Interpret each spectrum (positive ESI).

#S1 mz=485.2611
84.0445, 21% C4H6NO+; 86.0966, 41% C5H12N+; 102.0914, 13% C5H12NO+; 129.0659, 6% C5H9N2O2+; 132.1020, 54% C6H14NO2+; 141.0659, 6% C6H9N2O2+; 197.1286, 77% C10H17N2O2+; 225.1237, 9% C11H17N2O3+; 243.1341, 100% C11H19N2O4+
Call: Best ion formula, uncertain: C22H37N4O8+. Class: Carboxylic acids and derivatives. Retention 112 s.

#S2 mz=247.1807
98.0966, 100% C6H12N+ (*C1CCCCN1C); 229.1322, 2%; 247.1811, 27% precursor
Call: [M+H]+ of C15H22N2O, probably mepivacaine, Cc1cccc(C)c1NC(=O)C1CCCCN1C. Retention 114 s.
Possible structures for C15H22N2O [M+H]+ (probability): mepivacaine, Cc1cccc(C)c1NC(=O)C1CCCCN1C: 86%; N-(2,6-dimethylphenyl)-2-piperidin-1-ylacetamide, Cc1cccc(C)c1NC(=O)CN1CCCCC1: 3%; something else: 11%

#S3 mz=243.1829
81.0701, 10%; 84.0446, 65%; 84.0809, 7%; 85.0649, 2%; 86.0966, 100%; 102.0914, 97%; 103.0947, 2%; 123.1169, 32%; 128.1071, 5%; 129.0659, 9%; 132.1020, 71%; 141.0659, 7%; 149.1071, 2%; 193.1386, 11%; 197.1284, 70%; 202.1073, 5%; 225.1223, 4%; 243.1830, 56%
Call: Small ions: 141.0659 C6H9N2O2+, 132.1020 C6H14NO2+, 129.0659 C5H9N2O2+, 123.1169 C9H15+, 102.0914 C5H12NO+, 86.0966 C5H12N+, 84.0809 C5H10N+, 84.0446 C4H6NO+, 81.0701 C6H9+. Retention 115 s.

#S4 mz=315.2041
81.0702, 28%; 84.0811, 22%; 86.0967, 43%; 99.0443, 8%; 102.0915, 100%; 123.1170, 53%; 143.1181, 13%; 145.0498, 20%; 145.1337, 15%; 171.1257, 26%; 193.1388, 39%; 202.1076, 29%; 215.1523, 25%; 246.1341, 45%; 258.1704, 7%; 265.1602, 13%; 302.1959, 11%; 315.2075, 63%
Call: Small ions: 145.1337 C7H17N2O+, 143.1181 C7H15N2O+, 123.1170 C9H15+, 102.0915 C5H12NO+, 99.0443 C5H7O2+, 86.0967 C5H12N+, 84.0811 C5H10N+, 81.0702 C6H9+. Retention 117 s.

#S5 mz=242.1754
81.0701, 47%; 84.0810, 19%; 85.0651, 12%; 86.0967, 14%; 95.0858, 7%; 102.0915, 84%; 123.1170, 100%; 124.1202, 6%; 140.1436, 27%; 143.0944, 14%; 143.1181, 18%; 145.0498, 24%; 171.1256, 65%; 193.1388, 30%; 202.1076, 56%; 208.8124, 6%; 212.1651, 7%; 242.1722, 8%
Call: Ranked ion formulas (unconfirmed): C13H24NO3+ 0.24. Small ions: 140.1436 C9H18N+, 123.1170 C9H15+, 102.0915 C5H12NO+, 95.0858 C7H11+, 86.0967 C5H12N+, 85.0651 C5H9O+, 84.0810 C5H10N+, 81.0701 C6H9+. Retention 118 s.

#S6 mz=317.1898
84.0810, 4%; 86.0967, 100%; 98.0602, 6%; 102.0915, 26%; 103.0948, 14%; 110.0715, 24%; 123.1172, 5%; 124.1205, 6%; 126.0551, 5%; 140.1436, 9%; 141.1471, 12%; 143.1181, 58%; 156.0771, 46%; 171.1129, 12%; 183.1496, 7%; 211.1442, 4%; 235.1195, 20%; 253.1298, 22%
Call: Small ions: 143.1181 C7H15N2O+, 140.1436 C9H18N+, 126.0551 C6H8NO2+, 123.1172 C9H15+, 110.0715 C5H8N3+, 102.0915 C5H12NO+, 98.0602 C5H8NO+, 86.0967 C5H12N+. Retention 118 s.

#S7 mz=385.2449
81.0701, 10% C6H9+; 84.0810, 12% C5H10N+; 86.0966, 8% C5H12N+; 102.0915, 100% C5H12NO+; 103.0948, 5%; 123.1170, 19% C9H15+; 128.1071, 5% C7H14NO+; 145.0499, 3%; 169.1337, 16% C9H17N2O+; 184.1700, 5% C11H22NO+; 193.1390, 3%; 197.1285, 7% C10H17N2O2+; 202.1075, 16% C9H16NO4+; 215.1394, 3%; 234.1779, 6%; 284.1858, 7% C15H26NO4+; 334.7281, 5%; 335.2297, 3%
Call: Ion C18H33N4O5+, likely [M+H]+ of C18H32N4O5; structure open. This scan alone may not settle the call. Retention 118 s.

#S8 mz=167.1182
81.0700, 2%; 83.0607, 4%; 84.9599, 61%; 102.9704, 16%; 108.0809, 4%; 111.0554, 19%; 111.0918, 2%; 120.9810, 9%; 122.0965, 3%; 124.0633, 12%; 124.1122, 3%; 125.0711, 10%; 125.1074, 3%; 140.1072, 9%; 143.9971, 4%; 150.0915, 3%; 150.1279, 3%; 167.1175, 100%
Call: Best ion formula, uncertain: C9H15N2O+. Retention 119 s.

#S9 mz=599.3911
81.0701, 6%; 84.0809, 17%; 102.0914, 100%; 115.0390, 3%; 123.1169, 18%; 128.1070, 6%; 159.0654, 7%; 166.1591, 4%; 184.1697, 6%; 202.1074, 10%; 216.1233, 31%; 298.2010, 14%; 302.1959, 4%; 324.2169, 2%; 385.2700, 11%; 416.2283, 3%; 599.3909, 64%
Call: Ranked ion formulas (unconfirmed): C31H55N2O9+ 0.45. Small ions: 123.1169 C9H15+, 102.0914 C5H12NO+, 84.0809 C5H10N+, 81.0701 C6H9+. Retention 123 s.

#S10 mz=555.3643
81.0702, 8% C6H9+; 84.0810, 58% C5H10N+; 86.0602, 5% C4H8NO+; 86.0966, 5% C5H12N+; 110.0965, 4% C7H12N+; 115.0390, 5% C5H7O3+; 123.1169, 28% C9H15+; 129.1022, 3% C6H13N2O+; 140.1436, 32% C9H18N+; 159.0655, 11% C7H11O4+; 166.1593, 24% C11H20N+; 202.1073, 6% C9H16NO4+; 216.1234, 35% C10H18NO4+; 298.2012, 61% C16H28NO4+; 341.2438, 12% C18H33N2O4+; 416.2284, 4% C20H34NO8+; 423.3222, 32% C24H43N2O4+; 555.3652, 100% precursor
Call: Best ion formula, uncertain: C29H51N2O8+. Retention 124 s.

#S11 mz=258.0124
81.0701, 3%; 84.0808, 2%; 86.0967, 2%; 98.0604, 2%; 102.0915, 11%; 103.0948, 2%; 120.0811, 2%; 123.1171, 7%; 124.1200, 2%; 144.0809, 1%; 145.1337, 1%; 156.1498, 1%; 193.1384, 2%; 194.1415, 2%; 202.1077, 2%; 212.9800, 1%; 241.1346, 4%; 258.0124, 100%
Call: No annotation. Retention 126 s.

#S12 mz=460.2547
81.0701, 10% C6H9+; 84.0810, 9% C5H10N+; 99.0441, 8% C5H7O2+; 101.0234, 8% C4H5O3+; 102.0914, 9% C5H12NO+; 115.0391, 6% C5H7O3+; 123.1169, 28% C9H15+; 145.0497, 6% C6H9O4+; 159.0654, 6% C7H11O4+; 189.0759, 21% C8H13O5+; 206.1025, 4%; 216.1233, 24% C10H18NO4+; 246.1337, 100% C11H20NO5+; 272.1490, 4% C13H22NO5+; 460.2555, 41% precursor
Call: Ion C22H38NO9+, likely [M+H]+ of C22H37NO9; structure open. Retention 127 s.
Possible structures for C22H37NO9 [M+H]+ (probability): COC(=O)CCC(=O)OC1CC(C)(C)N(CCOC(=O)CCC(=O)OCCO)C(C)(C)C1 (in silico): 20%; something else: 80%

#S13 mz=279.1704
86.0966, 100% C5H12N+; 120.0809, 72% C8H10N+; 123.1169, 4% C9H15+; 159.0653, 2%; 166.0864, 14% C9H12NO2+; 171.1257, 5%; 172.1286, 2%; 202.1076, 4%; 216.1231, 2%; 233.1654, 3%; 258.1699, 2%; 279.1698, 8% precursor
Call: Tentatively H-Leu-Phe-OH, CC(C)CC(N)C(=O)NC(Cc1ccccc1)C(=O)O or a related isomer (C15H22N2O3, [M+H]+). Class: Carboxylic acids and derivatives. Retention 127 s.
Possible structures for C15H22N2O3 [M+H]+ (probability): H-Leu-Phe-OH, CC(C)CC(N)C(=O)NC(Cc1ccccc1)C(=O)O: 52%; H-Ile-Phe, CCC(C)C(N)C(=O)NC(Cc1ccccc1)C(=O)O: 6%; something else: 42%

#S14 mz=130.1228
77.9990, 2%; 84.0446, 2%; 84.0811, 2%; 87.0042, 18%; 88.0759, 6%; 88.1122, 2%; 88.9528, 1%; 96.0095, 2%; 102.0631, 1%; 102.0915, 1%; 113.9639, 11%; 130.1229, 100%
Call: Ion C7H16NO+, likely [M+H]+ of C7H15NO; structure open. Retention 134 s.

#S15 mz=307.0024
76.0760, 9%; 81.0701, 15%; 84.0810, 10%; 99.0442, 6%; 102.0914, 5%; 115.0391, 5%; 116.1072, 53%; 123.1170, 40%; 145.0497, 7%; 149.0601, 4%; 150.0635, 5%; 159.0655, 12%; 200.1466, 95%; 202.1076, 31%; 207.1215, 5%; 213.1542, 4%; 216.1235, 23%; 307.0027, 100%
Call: The ion is C10H9ClN4NaO2S+. This ion alone may not settle the call. Much of the strong signal is not assigned to this ion. Retention 135 s.

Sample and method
Organism: Homo sapiens
Acquired on: Q Exactive
This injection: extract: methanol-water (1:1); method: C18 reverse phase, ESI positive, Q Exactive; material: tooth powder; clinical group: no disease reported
Project: phase2 1000 teeth
Tags: Teeth, Stains
